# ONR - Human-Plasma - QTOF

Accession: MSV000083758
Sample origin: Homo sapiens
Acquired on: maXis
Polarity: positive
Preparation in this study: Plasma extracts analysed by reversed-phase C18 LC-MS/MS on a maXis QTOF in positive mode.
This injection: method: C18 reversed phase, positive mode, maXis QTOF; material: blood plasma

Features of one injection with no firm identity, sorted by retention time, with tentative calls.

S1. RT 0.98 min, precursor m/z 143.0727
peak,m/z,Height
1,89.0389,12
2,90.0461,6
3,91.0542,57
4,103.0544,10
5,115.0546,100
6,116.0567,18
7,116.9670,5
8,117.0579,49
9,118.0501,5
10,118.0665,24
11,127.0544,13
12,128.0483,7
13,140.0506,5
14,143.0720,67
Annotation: Low-mass fragments fit 127.0544 C10H7+, 115.0546 C9H7+, 103.0544 C8H7+, 89.0389 C7H5+. No formula scored well. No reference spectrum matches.

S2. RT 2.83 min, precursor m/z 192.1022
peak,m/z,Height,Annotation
1,105.9573,3,
2,106.0662,2,C7H8N+ loss of C4H6O2
3,107.0507,17,
4,107.0736,6,C7H9N+•
5,108.0805,26,C7H10N+ loss of C4H4O2
6,122.0613,3,C7H8NO+ loss of C4H6O
7,134.0595,22,C8H8NO+ loss of C3H6O
8,135.0435,18,C8H7O2+ loss of C3H7N
9,149.0838,11,C9H11NO+•
10,150.0913,53,C9H12NO+ loss of C2H2O
11,151.0953,3,
12,164.0721,6,C9H10NO2+ loss of C2H4
13,170.9647,2,
14,174.0920,7,C11H12NO+ loss of H2O
15,181.0740,16,
16,182.0764,4,
17,192.1023,100,C11H14NO2+ precursor
Annotation: Ion formula probably C11H14NO2+. The call may need more than this one scan. Confidence 0.82.

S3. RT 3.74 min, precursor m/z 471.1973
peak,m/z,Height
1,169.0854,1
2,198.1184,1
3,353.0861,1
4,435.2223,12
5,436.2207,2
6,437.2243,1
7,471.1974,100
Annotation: Losses from the precursor: HCl to 435.2223. Tentative formulas, best first: C27H33Cl2N2O+ (63% of fragment height). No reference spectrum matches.

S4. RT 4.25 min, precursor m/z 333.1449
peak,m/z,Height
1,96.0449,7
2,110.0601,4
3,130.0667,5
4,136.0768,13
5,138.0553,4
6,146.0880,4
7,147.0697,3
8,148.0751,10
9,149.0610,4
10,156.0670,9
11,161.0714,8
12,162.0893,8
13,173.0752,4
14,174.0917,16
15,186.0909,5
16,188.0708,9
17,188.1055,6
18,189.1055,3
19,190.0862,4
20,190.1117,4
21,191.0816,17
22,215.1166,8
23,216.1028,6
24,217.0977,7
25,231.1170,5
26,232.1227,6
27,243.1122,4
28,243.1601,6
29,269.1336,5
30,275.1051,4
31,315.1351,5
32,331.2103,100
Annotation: Reads as calcium adduct ion (CaC11H25N4O5+). Confidence 0.53.

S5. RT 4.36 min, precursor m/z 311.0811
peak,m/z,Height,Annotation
1,92.0501,17,C6H6N+
2,108.0447,37,C6H6NO+
3,127.0502,4,
4,141.0535,4,
5,154.0612,9,C6H8N3O2+
6,155.0688,7,
7,156.0115,38,C6H6NO2S+
8,156.0769,100,C6H10N3O2+
9,157.0800,7,
10,173.0583,8,
11,218.0228,10,C6H8N3O4S+ loss of C6H7N
12,230.0801,5,
13,245.1030,12,
14,311.0807,18,C12H15N4O4S+ precursor
Annotation: Likely Sulfadimethoxine, COc1cc(NS(=O)(=O)c2ccc(N)cc2)nc(OC)n1 (C12H14N4O4S, [M+H]+). Class: Benzene and substituted derivatives. Confidence 0.79.
Chance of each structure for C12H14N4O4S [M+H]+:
79% Sulfadimethoxine, COc1cc(NS(=O)(=O)c2ccc(N)cc2)nc(OC)n1
9% sulphamoprine, COc1cc(OC)nc(NS(=O)(=O)c2ccc(N)cc2)n1
5% Sulfadoxine, COc1ncnc(NS(=O)(=O)c2ccc(N)cc2)c1OC
7% other

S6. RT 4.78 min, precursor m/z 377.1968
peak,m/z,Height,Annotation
1,107.0494,15,C7H7O+
2,135.0814,100,C9H11O+
3,136.0828,5,
4,137.0916,8,
5,209.1175,55,C12H17O3+
6,210.1223,11,
7,377.1943,4,C21H29O6+ precursor
Annotation: Likely Bisphenol A bis(2,3-dihydroxypropyl) ether, CC(C)(c1ccc(OCC(O)CO)cc1)c1ccc(OCC(O)CO)cc1 (C21H28O6, [M+H]+). Class: Benzene and substituted derivatives. Confidence 0.85.
Chance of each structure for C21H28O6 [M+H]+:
85% Bisphenol A bis(2,3-dihydroxypropyl) ether, CC(C)(c1ccc(OCC(O)CO)cc1)c1ccc(OCC(O)CO)cc1
15% other

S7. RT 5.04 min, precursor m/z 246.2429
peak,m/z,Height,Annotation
1,70.0654,3,
2,88.0762,11,
3,102.0942,2,
4,106.0862,11,
5,124.0878,3,
6,202.2164,3,C12H28NO+ loss of C2H4O
7,228.2314,20,
8,246.2433,100,C14H32NO2+ precursor
Annotation: The ion is C14H32NO2+. Confidence 1.00.

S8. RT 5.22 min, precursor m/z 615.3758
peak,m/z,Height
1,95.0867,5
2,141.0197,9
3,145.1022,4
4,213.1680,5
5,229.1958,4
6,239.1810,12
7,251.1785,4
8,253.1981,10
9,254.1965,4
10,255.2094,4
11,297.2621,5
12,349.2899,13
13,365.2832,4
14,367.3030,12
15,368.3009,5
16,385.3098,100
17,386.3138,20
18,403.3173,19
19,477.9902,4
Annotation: The ion is C32H55O11+. A better scan would help confirm this.

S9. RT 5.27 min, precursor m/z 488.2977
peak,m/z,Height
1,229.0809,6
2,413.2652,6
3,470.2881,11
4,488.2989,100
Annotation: The ion is C26H43NNaO6+. A better scan would help confirm this.

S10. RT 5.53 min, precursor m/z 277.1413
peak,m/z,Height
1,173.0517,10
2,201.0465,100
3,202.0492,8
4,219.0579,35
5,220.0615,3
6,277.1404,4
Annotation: The ion is C14H22NaO4+. This ion alone may not settle the call. Much of the strong signal is not assigned to this ion.

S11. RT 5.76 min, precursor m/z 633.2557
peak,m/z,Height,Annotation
1,190.0848,6,
2,205.0978,7,C11H13N2O2+
3,229.0978,4,C13H13N2O2+
4,255.1122,8,
5,285.1219,4,
6,286.1309,7,
7,299.1393,100,C17H19N2O3+
8,300.1424,22,
9,301.1195,10,C16H17N2O4+
10,317.1168,6,
11,326.1265,6,
12,327.1324,13,C15H21NO7+•
13,328.1378,4,
14,333.1458,4,
15,369.1459,3,
16,383.1630,4,
17,399.1561,3,
18,411.1555,5,C22H23N2O6+
19,427.1501,16,C22H23N2O7+
20,428.1516,4,
21,429.1664,14,C22H25N2O7+
22,430.1683,5,
23,633.2547,43,C33H37N4O9+ precursor
Annotation: Ion formula probably C33H37N4O9+. Confidence 0.66.

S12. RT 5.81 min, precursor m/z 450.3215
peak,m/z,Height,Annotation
1,95.0856,9,C7H11+
2,107.0860,15,C8H11+
3,133.1012,13,C10H13+
4,135.1171,13,C10H15+
5,145.1016,10,C11H13+
6,147.1167,16,C11H15+
7,149.1329,23,C11H17+
8,158.0812,22,C7H12NO3+
9,159.1178,13,C12H15+
10,161.1330,19,C12H17+
11,163.1122,9,C11H15O+
12,163.1488,8,C12H19+
13,175.1115,7,C12H15O+
14,175.1482,20,C13H19+
15,177.1263,19,
16,185.1342,9,
17,187.1468,9,
18,189.1636,18,C14H21+
19,201.1644,39,C15H21+
20,203.1791,7,
21,211.1472,9,
22,213.1636,11,C16H21+
23,215.1801,26,C16H23+
24,216.1839,8,
25,225.1640,8,C17H21+
26,229.1596,8,C16H21O+
27,238.1419,9,
28,243.2108,8,C18H27+
29,254.2055,9,
30,257.1911,8,C18H25O+
31,321.2586,38,C24H33+
32,322.2633,15,
33,339.2685,67,C24H35O+
34,340.2719,20,
35,414.3005,100,C26H40NO3+ loss of 2 H2O
36,415.3026,29,
Annotation: Likely Glycoursodeoxycholic acid, CC(CCC(=O)NCC(=O)O)C1CCC2C3C(O)CC4CC(O)CCC4(C)C3CCC12C (C26H43NO5, [M+H]+). Class: Steroids and steroid derivatives. Confidence 0.84.
Chance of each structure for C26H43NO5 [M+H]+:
84% Glycoursodeoxycholic acid, CC(CCC(=O)NCC(=O)O)C1CCC2C3C(O)CC4CC(O)CCC4(C)C3CCC12C
3% glycodeoxycholic acid, CC(CCC(=O)NCC(=O)O)C1CCC2C3CCC4CC(O)CCC4(C)C3CC(O)C12C
13% other

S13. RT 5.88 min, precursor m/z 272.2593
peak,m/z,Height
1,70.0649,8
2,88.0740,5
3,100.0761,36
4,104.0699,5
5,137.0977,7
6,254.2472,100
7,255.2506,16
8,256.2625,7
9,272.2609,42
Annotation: Ion formula probably C16H34NO2+. A better scan would help confirm this.

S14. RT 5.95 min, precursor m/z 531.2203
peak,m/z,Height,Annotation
1,309.1834,28,C19H26NaO2+
2,310.1878,7,
3,327.1893,4,
4,355.1893,97,C20H28NaO4+
5,356.1917,29,
6,357.1945,4,
7,373.1947,4,
8,485.2121,15,
9,531.2200,100,C26H36NaO10+ precursor
Annotation: Ion formula probably C26H36NaO10+. This ion alone may not settle the call. Confidence 0.89.

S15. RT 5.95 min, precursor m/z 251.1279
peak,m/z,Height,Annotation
1,121.0293,7,C7H5O2+
2,135.0438,32,C8H7O2+
3,136.9331,5,
4,139.0391,33,C7H7O3+
5,140.0467,5,
6,153.0215,4,
7,153.0551,53,C8H9O3+ loss of C6H10O
8,154.0584,3,
9,205.1248,4,
10,209.1169,100,
11,210.1197,16,
Annotation: Ion C14H19O4+, likely [M+H]+ of C14H18O4; structure open. Confidence 0.79.

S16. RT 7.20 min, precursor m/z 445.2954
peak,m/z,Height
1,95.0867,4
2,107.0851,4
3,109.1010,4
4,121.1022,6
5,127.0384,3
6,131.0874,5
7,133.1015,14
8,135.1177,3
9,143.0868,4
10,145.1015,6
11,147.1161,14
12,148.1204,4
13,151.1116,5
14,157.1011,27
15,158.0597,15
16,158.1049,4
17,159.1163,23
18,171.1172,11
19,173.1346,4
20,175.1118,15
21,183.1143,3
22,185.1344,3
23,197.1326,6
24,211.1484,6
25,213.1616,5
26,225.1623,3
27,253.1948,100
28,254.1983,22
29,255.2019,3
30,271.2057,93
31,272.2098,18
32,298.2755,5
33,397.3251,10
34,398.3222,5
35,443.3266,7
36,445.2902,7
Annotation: Ion C27H41O5+, likely [M+H]+ of C27H40O5; structure open.
